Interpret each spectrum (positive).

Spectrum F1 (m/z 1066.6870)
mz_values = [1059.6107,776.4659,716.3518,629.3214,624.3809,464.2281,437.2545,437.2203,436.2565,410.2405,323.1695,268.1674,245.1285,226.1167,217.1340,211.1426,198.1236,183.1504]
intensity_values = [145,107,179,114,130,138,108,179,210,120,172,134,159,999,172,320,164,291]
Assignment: No confident match or formula. Elutes at 297 s.

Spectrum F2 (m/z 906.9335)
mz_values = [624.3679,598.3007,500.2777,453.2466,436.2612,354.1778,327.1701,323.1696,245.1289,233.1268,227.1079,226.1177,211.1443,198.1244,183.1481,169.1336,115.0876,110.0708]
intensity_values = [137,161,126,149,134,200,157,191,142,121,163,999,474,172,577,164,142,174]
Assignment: Low-mass fragments fit 169.1336 C9H17N2O+, 110.0708 C5H8N3+. Often a marker: 110.0708 (histidine immonium); isomers are possible. Elutes at 297 s.

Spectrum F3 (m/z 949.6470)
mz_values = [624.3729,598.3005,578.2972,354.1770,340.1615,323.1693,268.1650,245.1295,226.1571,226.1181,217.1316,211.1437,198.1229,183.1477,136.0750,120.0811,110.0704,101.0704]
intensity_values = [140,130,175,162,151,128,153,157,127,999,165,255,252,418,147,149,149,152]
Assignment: Low-mass fragments fit 120.0811 C8H10N+, 110.0704 C5H8N3+, 101.0704 C4H9N2O+. Elutes at 302 s.

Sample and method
Source: Homo sapiens
Instrument: maXis
Study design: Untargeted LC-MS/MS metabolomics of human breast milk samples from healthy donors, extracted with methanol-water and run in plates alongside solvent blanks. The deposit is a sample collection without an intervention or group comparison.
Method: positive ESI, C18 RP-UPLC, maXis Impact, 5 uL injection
Material: breast milk
Extract: methanol-water (4:1)
Clinical group: healthy
Keywords: breast milk, GNPS, SEED CMI
